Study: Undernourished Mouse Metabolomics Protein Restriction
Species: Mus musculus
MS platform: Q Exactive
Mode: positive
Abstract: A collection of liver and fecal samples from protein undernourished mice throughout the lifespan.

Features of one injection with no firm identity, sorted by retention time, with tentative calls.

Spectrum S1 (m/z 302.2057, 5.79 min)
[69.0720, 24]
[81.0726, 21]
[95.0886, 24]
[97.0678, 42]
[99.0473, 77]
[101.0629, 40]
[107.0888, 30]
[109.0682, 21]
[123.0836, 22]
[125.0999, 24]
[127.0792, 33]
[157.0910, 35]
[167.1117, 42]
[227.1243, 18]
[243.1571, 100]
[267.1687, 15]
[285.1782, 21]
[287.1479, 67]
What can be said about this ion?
Losses from the precursor: NH3 to 285.1782, H2O + NH3 to 267.1687.

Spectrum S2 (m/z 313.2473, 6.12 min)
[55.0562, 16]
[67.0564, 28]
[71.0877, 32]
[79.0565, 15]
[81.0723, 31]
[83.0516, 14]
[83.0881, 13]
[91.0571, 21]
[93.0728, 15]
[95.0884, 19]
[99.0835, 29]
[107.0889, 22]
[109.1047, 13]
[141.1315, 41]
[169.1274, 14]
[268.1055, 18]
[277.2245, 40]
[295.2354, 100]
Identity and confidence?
Losses from the precursor: H2O to 295.2354, 2 H2O to 277.2245.

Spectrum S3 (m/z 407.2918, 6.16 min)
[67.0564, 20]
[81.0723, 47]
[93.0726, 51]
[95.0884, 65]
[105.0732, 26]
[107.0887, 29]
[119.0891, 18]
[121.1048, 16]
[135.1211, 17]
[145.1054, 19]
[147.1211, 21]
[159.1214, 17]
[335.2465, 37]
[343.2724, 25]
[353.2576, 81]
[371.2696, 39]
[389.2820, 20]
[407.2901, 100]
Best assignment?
Ion formula probably C23H39N2O4+. This ion alone may not settle the call. Some main peaks are unassigned, so the spectrum may be mixed.

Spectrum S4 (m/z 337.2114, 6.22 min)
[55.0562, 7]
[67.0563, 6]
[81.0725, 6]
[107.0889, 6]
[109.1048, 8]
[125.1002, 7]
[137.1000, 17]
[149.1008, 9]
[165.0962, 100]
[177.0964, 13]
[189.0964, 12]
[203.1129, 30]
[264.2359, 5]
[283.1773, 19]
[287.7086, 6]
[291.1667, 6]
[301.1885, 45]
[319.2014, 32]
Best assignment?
Losses from the precursor: H2O to 319.2014, 2 H2O to 301.1885.

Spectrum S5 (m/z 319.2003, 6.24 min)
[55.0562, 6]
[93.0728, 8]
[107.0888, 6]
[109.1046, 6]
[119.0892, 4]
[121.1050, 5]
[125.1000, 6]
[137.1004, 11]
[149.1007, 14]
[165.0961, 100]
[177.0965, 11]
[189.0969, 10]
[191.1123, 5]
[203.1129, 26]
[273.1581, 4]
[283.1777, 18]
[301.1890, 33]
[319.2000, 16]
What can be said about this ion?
Losses from the precursor: H2O to 301.1890, 2 H2O to 283.1777.

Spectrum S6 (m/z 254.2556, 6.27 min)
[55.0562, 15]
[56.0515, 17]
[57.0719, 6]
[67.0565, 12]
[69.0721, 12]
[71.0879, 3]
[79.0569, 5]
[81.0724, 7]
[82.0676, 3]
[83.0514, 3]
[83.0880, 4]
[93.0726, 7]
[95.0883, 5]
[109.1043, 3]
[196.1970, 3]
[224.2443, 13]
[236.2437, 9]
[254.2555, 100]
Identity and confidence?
Losses from the precursor: H2O to 236.2437, CH2O to 224.2443.

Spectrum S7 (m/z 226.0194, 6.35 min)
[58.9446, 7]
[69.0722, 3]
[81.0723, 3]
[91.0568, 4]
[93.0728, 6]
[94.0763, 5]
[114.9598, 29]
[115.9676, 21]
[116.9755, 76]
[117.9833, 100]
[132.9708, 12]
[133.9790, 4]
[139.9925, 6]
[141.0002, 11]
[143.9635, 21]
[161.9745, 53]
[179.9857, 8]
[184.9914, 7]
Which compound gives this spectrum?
Reads as inorganic or metal-containing ion.

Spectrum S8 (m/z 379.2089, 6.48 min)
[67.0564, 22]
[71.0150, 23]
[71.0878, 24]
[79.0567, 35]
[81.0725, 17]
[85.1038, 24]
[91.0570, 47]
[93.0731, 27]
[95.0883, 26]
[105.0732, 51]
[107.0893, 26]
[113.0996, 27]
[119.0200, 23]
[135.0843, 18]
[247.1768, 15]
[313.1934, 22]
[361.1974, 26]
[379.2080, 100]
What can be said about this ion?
Ion formula probably C19H32NaO6+. This ion alone may not settle the call. Some main peaks are unassigned, so the spectrum may be mixed.

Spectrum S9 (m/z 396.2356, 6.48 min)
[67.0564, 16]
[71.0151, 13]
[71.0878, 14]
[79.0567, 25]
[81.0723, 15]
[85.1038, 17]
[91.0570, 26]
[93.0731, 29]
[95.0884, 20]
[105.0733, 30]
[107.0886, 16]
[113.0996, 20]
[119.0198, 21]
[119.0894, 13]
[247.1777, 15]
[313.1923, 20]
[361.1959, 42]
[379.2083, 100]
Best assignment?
Ion formula probably C19H35NNaO6+. This ion alone may not settle the call. Some main peaks are unassigned, so the spectrum may be mixed.

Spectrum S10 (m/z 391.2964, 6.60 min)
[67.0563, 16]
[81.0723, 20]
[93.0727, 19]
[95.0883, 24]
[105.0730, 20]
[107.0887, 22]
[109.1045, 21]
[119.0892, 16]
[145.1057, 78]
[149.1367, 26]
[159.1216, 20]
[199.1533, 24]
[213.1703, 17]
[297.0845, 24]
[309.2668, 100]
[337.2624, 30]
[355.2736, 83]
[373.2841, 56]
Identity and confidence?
Ion formula probably C21H40N2NaO3+. This ion alone may not settle the call. Some main peaks are unassigned, so the spectrum may be mixed.

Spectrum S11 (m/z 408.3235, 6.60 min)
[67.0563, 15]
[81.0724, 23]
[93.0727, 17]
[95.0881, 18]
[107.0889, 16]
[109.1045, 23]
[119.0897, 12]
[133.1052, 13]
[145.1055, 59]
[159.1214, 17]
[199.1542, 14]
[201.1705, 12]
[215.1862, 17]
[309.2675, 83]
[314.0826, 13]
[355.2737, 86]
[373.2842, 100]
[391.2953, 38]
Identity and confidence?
Candidate ion formulas, none certain: C23H42N3O3+ (score 0.74, explains 38%). If right, neutral C23H41N3O3, [M+H]+. Assuming C23H42N3O3+: peaks explained: 391.2953 C23H39N2O3+, 373.2842 C23H37N2O2+, 355.2737 C23H35N2O+. Losses from the precursor: NH3 to 391.2953, H2O + NH3 to 373.2842.

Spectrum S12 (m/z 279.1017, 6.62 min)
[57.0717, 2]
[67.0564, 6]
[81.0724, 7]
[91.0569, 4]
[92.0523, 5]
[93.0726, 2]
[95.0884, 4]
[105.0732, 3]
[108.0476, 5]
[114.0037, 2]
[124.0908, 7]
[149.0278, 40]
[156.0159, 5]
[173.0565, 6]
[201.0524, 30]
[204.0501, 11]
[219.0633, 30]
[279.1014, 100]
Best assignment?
Ion formula probably C10H19N2O5S+. The call may need more than this one scan.

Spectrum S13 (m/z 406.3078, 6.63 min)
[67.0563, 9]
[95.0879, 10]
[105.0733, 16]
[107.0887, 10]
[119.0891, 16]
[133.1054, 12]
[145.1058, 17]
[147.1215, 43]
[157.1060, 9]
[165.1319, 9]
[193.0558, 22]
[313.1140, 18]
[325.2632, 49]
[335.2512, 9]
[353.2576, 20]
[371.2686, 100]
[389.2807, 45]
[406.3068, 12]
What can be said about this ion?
Candidate ion formulas, none certain: C23H40N3O3+ (score 0.55, explains 36%). If right, neutral C23H39N3O3, [M+H]+. Assuming C23H40N3O3+: main product ions: 389.2807 C23H37N2O3+, 371.2686 C23H35N2O2+, 353.2576 C23H33N2O+, 325.2632 C22H33N2+. Losses from the precursor: NH3 to 389.2807, H2O + NH3 to 371.2686.

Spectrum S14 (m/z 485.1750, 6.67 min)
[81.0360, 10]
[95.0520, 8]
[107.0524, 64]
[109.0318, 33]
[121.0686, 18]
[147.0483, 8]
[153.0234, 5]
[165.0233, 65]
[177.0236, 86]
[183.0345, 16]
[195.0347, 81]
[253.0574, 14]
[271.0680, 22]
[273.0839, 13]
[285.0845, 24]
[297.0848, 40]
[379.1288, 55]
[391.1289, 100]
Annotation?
Candidate ion formulas, none certain: C25H29N2O6S+ (score 0.11, explains 87%).

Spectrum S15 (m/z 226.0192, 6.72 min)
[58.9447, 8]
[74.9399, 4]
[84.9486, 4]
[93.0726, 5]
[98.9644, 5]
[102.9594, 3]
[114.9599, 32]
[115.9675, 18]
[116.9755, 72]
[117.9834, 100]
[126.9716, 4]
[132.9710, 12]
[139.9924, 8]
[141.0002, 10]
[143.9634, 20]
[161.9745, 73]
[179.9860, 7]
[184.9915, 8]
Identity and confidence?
Reads as inorganic or metal-containing ion.

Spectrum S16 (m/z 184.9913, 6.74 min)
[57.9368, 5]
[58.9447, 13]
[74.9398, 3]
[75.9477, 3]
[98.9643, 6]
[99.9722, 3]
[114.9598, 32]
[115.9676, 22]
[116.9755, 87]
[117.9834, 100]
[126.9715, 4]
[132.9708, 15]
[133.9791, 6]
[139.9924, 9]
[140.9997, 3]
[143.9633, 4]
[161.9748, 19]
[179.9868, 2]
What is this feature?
Reads as inorganic or metal-containing ion.

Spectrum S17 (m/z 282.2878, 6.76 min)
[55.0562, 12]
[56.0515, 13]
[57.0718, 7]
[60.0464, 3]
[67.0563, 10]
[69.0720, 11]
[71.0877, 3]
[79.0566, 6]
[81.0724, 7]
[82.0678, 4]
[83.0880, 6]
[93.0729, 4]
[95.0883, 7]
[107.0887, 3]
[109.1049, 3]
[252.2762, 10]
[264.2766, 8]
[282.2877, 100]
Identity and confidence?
Losses from the precursor: H2O to 264.2766, CH2O to 252.2762.

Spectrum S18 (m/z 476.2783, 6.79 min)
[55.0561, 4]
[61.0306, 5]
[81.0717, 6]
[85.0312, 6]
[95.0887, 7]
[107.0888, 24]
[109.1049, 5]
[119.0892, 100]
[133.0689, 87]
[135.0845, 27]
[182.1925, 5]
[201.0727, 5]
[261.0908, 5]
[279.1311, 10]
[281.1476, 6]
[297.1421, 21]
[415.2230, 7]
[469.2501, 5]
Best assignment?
Ion formula C23H43NO7P+; adduct and structure open. This scan alone may not settle the call. Some main peaks are unassigned, so the spectrum may be mixed.

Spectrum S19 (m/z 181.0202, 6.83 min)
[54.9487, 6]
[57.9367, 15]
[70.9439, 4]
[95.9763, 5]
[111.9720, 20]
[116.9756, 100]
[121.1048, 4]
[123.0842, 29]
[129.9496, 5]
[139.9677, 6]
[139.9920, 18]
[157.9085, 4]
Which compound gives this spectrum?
Reads as inorganic or metal-containing ion.

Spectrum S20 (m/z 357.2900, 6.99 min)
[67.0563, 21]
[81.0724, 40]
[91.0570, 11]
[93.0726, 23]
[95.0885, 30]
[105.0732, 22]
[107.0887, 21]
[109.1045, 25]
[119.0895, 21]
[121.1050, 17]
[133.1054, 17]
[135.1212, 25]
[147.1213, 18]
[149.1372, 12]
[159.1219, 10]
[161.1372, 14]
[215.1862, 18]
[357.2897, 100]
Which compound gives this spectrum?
No confident match or formula.

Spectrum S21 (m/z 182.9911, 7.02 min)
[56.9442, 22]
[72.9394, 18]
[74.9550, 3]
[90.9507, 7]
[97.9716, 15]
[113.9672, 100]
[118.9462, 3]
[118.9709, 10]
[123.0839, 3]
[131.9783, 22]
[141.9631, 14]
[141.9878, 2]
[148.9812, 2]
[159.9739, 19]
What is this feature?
Reads as inorganic or metal-containing ion.

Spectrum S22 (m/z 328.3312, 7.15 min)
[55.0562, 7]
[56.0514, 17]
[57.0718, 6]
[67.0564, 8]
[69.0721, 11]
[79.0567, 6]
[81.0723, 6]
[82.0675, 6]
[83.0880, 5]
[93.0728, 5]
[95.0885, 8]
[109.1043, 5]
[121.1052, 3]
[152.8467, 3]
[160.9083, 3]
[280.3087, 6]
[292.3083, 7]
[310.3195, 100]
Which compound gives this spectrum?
Candidate ion formulas, none certain: C19H42N3O+ (score 0.25, explains 18%). Losses from the precursor: H2O to 310.3195.

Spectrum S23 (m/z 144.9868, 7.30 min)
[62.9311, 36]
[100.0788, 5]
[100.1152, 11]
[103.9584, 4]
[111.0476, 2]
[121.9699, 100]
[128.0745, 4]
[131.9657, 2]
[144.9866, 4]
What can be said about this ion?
Reads as inorganic or metal-containing ion.

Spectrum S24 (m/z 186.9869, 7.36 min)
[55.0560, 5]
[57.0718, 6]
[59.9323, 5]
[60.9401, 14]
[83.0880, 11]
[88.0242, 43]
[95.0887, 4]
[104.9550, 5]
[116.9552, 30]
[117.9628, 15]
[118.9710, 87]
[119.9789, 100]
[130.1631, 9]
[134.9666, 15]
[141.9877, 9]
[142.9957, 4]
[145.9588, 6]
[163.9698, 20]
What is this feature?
Reads as inorganic or metal-containing ion.

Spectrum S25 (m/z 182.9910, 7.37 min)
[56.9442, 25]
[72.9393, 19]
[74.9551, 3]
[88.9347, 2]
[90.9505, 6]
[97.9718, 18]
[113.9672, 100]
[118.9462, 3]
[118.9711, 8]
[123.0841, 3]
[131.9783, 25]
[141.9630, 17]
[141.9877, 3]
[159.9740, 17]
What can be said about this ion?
Reads as inorganic or metal-containing ion.
